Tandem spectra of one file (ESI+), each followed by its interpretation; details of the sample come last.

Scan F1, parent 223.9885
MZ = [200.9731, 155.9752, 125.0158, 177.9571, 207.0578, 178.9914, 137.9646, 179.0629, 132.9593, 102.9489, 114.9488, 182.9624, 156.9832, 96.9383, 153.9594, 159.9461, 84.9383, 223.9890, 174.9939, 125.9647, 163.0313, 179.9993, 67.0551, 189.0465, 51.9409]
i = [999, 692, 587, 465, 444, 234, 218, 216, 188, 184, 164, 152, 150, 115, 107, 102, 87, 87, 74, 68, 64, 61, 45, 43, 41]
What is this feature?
Reads as inorganic or metal-containing ion. Elutes at 336 s.

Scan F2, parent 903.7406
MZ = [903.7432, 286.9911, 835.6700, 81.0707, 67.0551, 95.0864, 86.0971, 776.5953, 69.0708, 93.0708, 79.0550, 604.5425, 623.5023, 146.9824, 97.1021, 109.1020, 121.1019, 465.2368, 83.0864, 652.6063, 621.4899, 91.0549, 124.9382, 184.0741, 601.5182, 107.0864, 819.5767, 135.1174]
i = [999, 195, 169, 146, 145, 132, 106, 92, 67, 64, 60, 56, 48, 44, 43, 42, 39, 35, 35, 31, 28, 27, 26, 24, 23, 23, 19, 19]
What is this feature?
Fragments with one fitting formula: 135.1174 C10H15+, 121.1019 C9H13+, 109.1020 C8H13+, 107.0864 C8H11+, 97.1021 C7H13+, 95.0864 C7H11+, 93.0708 C7H9+, 91.0549 C7H7+, 86.0971 C5H12N+, 83.0864 C6H11+, 81.0707 C6H9+, 79.0550 C6H7+, 69.0708 C5H9+, 67.0551 C5H7+. Formula: undetermined. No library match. Elutes at 332 s.

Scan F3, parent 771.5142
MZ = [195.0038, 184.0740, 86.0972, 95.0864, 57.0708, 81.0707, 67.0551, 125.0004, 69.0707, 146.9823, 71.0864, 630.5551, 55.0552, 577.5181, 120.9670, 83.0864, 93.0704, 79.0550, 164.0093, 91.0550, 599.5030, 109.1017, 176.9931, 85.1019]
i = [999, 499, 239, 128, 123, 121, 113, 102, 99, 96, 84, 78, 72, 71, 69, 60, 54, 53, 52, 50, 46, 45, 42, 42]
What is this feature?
Fragments with one fitting formula: 95.0864 C7H11+, 93.0704 C7H9+, 91.0550 C7H7+, 86.0972 C5H12N+, 83.0864 C6H11+, 81.0707 C6H9+, 79.0550 C6H7+, 71.0864 C5H11+, 69.0707 C5H9+, 67.0551 C5H7+, 57.0708 C4H9+, 55.0552 C4H7+. Formula: undetermined. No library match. Elutes at 332 s.

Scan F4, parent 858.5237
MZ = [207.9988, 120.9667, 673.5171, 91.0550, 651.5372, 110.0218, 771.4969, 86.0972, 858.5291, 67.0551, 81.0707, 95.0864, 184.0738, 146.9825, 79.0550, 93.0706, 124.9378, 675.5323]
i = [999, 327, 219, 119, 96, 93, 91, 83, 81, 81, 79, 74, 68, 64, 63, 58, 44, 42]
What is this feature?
Probably PS 40:6, C46H78NO10P, as [M+Na]+. This ion alone may not settle the call. Elutes at 331 s.
Peak assignments: 67.0551 = C5H7+ | 79.0550 = C6H7+ | 81.0707 = C6H9+ | 86.0972 = C5H12N+ | 91.0550 = C7H7+ | 93.0706 = C7H9+ | 95.0864 = C7H11+ | 110.0218 = C3H5NNaO2+ | 146.9825 = C2H5NaO4P+ | 207.9988 = C3H8NNaO6P+ | 771.4969 = C43H73NaO8P+ (C3H5NO2 lost) | 858.5291 = C46H78NNaO10P+ (precursor)

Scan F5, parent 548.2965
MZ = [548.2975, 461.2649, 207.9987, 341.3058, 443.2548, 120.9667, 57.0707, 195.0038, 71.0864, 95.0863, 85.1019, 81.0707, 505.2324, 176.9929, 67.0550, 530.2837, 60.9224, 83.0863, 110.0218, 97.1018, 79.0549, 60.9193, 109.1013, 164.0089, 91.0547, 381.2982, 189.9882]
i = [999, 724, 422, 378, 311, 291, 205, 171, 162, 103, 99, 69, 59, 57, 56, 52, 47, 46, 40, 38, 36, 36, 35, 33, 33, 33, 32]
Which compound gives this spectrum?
Composition C24H48NNaO9P+; not identified further. Class: Glycerophospholipids. Elutes at 333 s.
Peak assignments: 57.0707 = C4H9+ | 67.0550 = C5H7+ | 71.0864 = C5H11+ | 79.0549 = C6H7+ | 81.0707 = C6H9+ | 83.0863 = C6H11+ | 85.1019 = C6H13+ | 91.0547 = C7H7+ | 95.0863 = C7H11+ | 97.1018 = C7H13+ | 109.1013 = C8H13+ | 110.0218 = C3H5NNaO2+ | 164.0089 = C2H8NNaO4P+ | 176.9929 = C3H7NaO5P+ | 189.9882 = C3H6NNaO5P+ | 195.0038 = C3H9NaO6P+ | 207.9987 = C3H8NNaO6P+ | 341.3058 = C21H41O3+ | 381.2982 = C21H42NaO4+ (C3H6NO5P lost) | 443.2548 = C21H41NaO6P+ (C3H7NO3 lost) | 548.2975 = C24H48NNaO9P+ (precursor)

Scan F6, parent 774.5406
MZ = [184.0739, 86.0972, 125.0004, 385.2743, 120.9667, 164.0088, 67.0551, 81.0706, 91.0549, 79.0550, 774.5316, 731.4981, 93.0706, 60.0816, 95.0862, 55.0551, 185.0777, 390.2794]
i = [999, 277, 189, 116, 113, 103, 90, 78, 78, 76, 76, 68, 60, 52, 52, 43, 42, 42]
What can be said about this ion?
Ion C45H77NO7P+, likely [M+H]+ of C45H76NO7P; structure open. Class: Glycerophospholipids. Elutes at 333 s.
Peak assignments: 55.0551 = C4H7+ | 60.0816 = C3H10N+ | 67.0551 = C5H7+ | 79.0550 = C6H7+ | 81.0706 = C6H9+ | 86.0972 = C5H12N+ | 91.0549 = C7H7+ | 93.0706 = C7H9+ | 95.0862 = C7H11+ | 125.0004 = C2H6O4P+ | 184.0739 = C5H15NO4P+ | 390.2794 = C20H41NO4P+

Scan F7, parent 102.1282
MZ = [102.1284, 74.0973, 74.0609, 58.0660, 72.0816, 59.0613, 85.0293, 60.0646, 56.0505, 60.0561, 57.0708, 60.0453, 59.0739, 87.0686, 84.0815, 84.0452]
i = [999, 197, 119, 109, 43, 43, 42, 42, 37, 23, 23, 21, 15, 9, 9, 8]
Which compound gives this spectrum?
Likely Triethylamine, CCN(CC)CC (C6H15N, [M+H]+). Class: Organonitrogen compounds. Elutes at 334 s.
Peak assignments: 57.0708 = C4H9+ (C2H7N lost) | 58.0660 = C3H8N+ (C3H8 lost) | 72.0816 = C4H10N+ (C2H6 lost) | 74.0973 = C4H12N+ (C2H4 lost) | 102.1284 = C6H16N+ (precursor)
Possible structures for C6H15N [M+H]+ (probability): Triethylamine, CCN(CC)CC, p=74% | not listed, p=26%

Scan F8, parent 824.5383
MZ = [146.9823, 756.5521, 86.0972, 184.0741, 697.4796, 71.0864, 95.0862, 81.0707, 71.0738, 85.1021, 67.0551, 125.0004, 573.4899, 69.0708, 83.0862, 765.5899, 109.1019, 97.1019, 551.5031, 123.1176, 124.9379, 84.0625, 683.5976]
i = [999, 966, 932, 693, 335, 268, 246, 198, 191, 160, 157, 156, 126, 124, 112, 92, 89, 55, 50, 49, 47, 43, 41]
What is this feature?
Fragments with one fitting formula: 109.1019 C8H13+, 97.1019 C7H13+, 95.0862 C7H11+, 86.0972 C5H12N+, 85.1021 C6H13+, 83.0862 C6H11+, 81.0707 C6H9+, 71.0864 C5H11+, 69.0708 C5H9+, 67.0551 C5H7+. Formula: undetermined. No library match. Elutes at 333 s.

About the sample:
Organism or sample type: Mus musculus
Acquired on: Q Exactive Plus
Study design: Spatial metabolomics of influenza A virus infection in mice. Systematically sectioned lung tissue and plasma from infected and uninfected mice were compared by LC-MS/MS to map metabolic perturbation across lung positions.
Sample metadata: method: C8 reverse phase, positive polarity, ddMS2, Q Exactive Plus; material: lung tissue; extract: methanol-water then dichloromethane-methanol; health: healthy; latitude and longitude as deposited: 35.19 N, 97.44 W; treatment: uninfected control
Title: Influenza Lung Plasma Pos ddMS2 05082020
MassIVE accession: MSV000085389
